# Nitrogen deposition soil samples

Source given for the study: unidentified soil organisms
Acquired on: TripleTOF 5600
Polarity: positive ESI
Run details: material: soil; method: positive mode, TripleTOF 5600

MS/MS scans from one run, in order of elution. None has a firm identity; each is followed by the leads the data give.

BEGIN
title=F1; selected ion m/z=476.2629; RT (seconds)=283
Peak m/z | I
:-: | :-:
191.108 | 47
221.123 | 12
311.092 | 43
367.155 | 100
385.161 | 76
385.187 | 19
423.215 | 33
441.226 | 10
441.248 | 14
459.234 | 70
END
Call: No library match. Formula: undetermined. Neutral losses: NH3 to 459.234, H2O + NH3 to 441.226.

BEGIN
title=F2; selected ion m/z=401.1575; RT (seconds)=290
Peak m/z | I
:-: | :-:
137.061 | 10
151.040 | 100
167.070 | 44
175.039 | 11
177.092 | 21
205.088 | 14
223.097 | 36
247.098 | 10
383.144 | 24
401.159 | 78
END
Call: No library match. Formula candidates: C17H25N2O9+ 0.51; C20H26NaO7+ 0.38. If right, neutral C17H24N2O9, [M+H]+. Under C17H25N2O9+: fragment formulas: 383.144 C17H23N2O8+, 247.098 C14H15O4+, 223.097 C12H15O4+, 205.088 C12H13O3+, 177.092 C11H13O2+, 175.039 C10H7O3+, 167.070 C9H11O3+, 151.040 C8H7O3+, 137.061 C8H9O2+.

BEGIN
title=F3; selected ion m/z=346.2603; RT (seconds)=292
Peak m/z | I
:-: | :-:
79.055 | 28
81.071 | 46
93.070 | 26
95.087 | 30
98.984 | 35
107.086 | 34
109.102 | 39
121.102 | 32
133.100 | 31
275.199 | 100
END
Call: Best ion formula, uncertain: C18H36NO5+. (p = 0.60).
Fragment ions: 79.055 = C6H7+; 81.071 = C6H9+; 93.070 = C7H9+; 95.087 = C7H11+; 107.086 = C8H11+; 109.102 = C8H13+; 121.102 = C9H13+; 133.100 = C10H13+; 275.199 = C18H27O2+ (loss of H9NO3)

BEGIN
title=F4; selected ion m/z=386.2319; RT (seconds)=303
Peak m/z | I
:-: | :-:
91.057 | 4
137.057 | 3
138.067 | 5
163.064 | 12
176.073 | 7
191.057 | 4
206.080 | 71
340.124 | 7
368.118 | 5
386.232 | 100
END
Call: Best ion formula, uncertain: C23H32NO4+. (p = 0.57).
Fragment ions: 176.073 = C10H10NO2+; 206.080 = C11H12NO3+ (loss of C12H20O); 386.232 = precursor

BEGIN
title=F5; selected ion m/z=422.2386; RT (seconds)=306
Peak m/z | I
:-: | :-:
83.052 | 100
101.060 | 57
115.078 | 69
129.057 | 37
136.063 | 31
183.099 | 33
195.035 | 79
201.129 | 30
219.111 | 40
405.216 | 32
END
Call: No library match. Formula: undetermined. Neutral losses: NH3 to 405.216.

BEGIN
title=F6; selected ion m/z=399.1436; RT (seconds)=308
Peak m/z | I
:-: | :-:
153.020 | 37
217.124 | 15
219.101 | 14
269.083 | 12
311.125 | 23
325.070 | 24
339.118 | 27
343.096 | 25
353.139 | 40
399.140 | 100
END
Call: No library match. Formula: undetermined. Neutral losses: CH2O2 to 353.139.

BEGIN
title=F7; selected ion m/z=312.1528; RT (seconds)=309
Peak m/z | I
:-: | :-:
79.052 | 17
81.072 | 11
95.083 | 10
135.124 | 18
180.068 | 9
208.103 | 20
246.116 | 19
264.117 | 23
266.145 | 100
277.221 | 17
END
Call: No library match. Formula: undetermined. By mass alone: 81.072 C6H9+.

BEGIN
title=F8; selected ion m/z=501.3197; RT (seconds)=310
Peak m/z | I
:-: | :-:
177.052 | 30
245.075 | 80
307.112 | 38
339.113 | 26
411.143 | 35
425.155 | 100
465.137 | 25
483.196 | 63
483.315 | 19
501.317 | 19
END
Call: Best ion formula, uncertain: C30H45O6+. Another ion of the same compound would help confirm this. Some main peaks are unassigned, so the spectrum may be mixed.

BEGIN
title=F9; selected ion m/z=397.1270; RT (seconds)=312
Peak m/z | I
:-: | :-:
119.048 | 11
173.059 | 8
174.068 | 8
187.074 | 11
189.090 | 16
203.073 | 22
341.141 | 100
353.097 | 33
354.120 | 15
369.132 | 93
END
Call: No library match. Formula: undetermined. Neutral losses: CO to 369.132, HNCO to 354.120.

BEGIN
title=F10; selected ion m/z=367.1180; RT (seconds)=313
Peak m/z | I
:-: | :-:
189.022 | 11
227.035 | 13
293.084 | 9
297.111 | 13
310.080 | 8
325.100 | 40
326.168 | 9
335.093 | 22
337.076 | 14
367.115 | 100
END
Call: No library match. Formula: undetermined. Neutral losses: CH4O to 335.093.

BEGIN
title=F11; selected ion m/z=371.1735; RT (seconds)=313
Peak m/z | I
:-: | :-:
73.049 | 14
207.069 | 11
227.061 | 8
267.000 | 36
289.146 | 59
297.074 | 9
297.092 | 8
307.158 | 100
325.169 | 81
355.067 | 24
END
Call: [M+Na]+ of C22H24N2O2; best candidate, uncertain: O=C(C=Cc1ccccc1)NCCCCNC(=O)C=Cc1ccccc1. Another ion of the same compound would help confirm this. (p = 0.53).
Fragment ions: 297.092 = C19H14NaO2+ (loss of C3H10N2); 325.169 = C21H22N2Na+ (loss of CH2O2)

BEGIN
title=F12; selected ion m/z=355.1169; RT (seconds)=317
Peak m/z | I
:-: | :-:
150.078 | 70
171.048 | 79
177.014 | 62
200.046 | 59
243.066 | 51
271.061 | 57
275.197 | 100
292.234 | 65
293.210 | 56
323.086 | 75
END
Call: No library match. Formula: undetermined.

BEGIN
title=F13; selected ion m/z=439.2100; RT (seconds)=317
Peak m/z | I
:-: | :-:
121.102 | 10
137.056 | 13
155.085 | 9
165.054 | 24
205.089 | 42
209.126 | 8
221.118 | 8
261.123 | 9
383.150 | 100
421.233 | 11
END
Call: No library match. Formula: undetermined. Neutral losses: C4H8 to 383.150. By mass alone: 121.102 C9H13+.

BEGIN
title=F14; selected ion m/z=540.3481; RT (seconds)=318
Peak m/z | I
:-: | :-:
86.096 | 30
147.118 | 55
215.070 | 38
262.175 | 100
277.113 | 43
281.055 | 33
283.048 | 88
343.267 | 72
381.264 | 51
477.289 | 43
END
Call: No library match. Formula: undetermined. By mass alone: 147.118 C11H15+, 86.096 C5H12N+.

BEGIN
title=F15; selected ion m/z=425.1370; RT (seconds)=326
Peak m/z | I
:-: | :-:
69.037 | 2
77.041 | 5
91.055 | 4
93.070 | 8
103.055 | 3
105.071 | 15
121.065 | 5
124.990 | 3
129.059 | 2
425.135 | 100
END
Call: C22H26KO6+; most likely C22H26O6 as [M+K]+. No structure assigned. Another ion of the same compound would help confirm this. (p = 0.84).
Fragment ions: 91.055 = C7H7+; 93.070 = C7H9+; 103.055 = C8H7+; 105.071 = C8H9+; 121.065 = C8H9O+; 425.135 = precursor

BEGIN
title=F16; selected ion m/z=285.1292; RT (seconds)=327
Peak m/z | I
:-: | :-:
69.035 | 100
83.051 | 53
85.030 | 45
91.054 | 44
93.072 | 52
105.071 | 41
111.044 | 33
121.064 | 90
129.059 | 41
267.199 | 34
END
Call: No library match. Formula: undetermined. By mass alone: 105.071 C8H9+, 93.072 C7H9+, 85.030 C4H5O2+, 69.035 C4H5O+.

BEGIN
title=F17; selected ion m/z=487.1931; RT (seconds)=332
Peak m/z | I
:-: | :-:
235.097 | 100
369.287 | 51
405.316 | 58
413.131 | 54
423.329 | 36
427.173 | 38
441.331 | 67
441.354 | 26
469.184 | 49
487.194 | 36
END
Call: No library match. Formula: undetermined. Neutral losses: H2O to 469.184, C2H4O2 to 427.173.

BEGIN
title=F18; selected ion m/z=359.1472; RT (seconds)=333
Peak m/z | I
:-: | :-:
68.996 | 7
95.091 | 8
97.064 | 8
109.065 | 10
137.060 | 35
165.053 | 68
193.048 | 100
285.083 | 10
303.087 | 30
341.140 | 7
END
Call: C20H23O6+; most likely C20H22O6 as [M+H]+. No structure assigned. (p = 0.87).
Fragment ions: 68.996 = C3HO2+; 97.064 = C6H9O+; 109.065 = C7H9O+; 137.060 = C8H9O2+; 165.053 = C9H9O3+ (loss of C11H14O3); 193.048 = C10H9O4+ (loss of C10H14O2); 303.087 = C16H15O6+ (loss of C4H8); 341.140 = C20H21O5+ (loss of H2O)

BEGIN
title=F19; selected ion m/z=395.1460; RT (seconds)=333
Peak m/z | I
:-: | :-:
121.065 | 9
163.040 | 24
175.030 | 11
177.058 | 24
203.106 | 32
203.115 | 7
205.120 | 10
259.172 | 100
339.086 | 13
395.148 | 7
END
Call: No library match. Formula candidates: C18H23N2O8+ 0.23. Neutral losses: C4H8 to 339.086.

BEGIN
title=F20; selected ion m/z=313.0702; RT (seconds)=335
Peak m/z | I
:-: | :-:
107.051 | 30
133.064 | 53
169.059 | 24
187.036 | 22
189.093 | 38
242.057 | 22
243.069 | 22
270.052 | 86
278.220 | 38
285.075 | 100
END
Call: Best ion formula, uncertain: C17H13O6+. (p = 0.87).
Ranked candidates for C17H12O6 [M+H]+: Aflatoxin b1, COc1cc2c(c3oc(=O)c4c(c13)CCC4=O)C1C=COC1O2, p=0.13; none of these, p=0.87
Fragment ions: 107.051 = C7H7O+; 133.064 = C9H9O+ (loss of C8H4O5); 285.075 = C16H13O5+ (loss of CO)

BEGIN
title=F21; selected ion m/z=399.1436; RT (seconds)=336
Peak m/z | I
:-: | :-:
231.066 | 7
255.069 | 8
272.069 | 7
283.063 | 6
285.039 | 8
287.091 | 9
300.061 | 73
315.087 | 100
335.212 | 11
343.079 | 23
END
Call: C22H23O7+; most likely C22H22O7 as [M+H]+. No structure assigned. (p = 0.84).
Fragment ions: 231.066 = C13H11O4+ (loss of C9H12O3); 283.063 = C16H11O5+ (loss of C6H12O2); 285.039 = C15H9O6+ (loss of C7H14O); 287.091 = C16H15O5+ (loss of C6H8O2); 315.087 = C17H15O6+ (loss of C5H8O); 343.079 = C18H15O7+ (loss of C4H8)

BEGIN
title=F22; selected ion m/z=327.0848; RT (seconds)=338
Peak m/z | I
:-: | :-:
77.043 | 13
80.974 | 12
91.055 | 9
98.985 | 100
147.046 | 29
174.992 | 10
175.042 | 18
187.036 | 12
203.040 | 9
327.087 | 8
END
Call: The ion is C18H15O6+. May be an in-source fragment. Some main peaks are unassigned, so the spectrum may be mixed.

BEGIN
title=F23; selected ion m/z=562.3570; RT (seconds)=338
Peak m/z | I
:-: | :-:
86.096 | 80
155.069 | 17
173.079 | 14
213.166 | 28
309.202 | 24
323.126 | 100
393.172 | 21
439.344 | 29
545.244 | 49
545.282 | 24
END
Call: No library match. Formula: undetermined. By mass alone: 86.096 C5H12N+.

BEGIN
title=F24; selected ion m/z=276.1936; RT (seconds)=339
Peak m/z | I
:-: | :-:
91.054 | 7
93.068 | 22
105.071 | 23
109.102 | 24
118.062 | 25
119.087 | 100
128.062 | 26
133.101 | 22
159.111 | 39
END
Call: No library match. Formula: undetermined. By mass alone: 109.102 C8H13+.

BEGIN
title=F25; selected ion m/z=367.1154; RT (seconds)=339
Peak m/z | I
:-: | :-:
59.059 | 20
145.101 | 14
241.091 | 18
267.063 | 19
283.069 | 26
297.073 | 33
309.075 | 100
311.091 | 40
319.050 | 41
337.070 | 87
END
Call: Best ion formula, uncertain: C21H19O6+. May be an in-source fragment. (p = 0.87).
Fragment ions: 145.101 = C11H13+; 267.063 = C16H11O4+ (loss of C5H8O2); 309.075 = C18H13O5+ (loss of C3H6O); 311.091 = C18H15O5+ (loss of C3H4O); 337.070 = C19H13O6+ (loss of C2H6)

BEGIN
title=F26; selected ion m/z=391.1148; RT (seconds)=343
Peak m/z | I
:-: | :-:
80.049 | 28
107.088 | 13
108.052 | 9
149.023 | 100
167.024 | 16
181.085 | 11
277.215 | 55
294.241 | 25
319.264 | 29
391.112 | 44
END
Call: The ion is C21H20NaO6+. Another ion of the same compound would help confirm this. Some main peaks are unassigned, so the spectrum may be mixed.

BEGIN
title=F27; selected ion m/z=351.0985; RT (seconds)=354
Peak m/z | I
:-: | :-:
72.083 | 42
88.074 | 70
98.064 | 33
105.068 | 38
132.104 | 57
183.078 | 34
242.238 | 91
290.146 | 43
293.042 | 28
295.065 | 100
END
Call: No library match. Formula: undetermined. By mass alone: 88.074 C4H10NO+.

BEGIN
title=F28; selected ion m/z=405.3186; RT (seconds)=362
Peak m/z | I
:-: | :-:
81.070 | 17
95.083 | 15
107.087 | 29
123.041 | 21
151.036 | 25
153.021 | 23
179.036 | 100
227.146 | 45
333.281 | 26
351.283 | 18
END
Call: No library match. Formula: undetermined.

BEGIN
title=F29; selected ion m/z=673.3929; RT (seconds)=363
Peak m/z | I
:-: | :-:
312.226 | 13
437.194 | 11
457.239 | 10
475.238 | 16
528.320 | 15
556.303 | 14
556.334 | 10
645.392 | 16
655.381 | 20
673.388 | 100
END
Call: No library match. Formula candidates: C37H54N4NaO6+ 0.12. Neutral losses: H2O to 655.381.

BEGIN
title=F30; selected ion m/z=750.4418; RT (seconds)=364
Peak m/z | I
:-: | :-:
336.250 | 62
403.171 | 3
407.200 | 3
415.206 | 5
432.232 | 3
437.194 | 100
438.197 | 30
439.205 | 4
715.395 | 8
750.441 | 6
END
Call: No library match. Formula candidates: C40H64NO12+ 0.16.
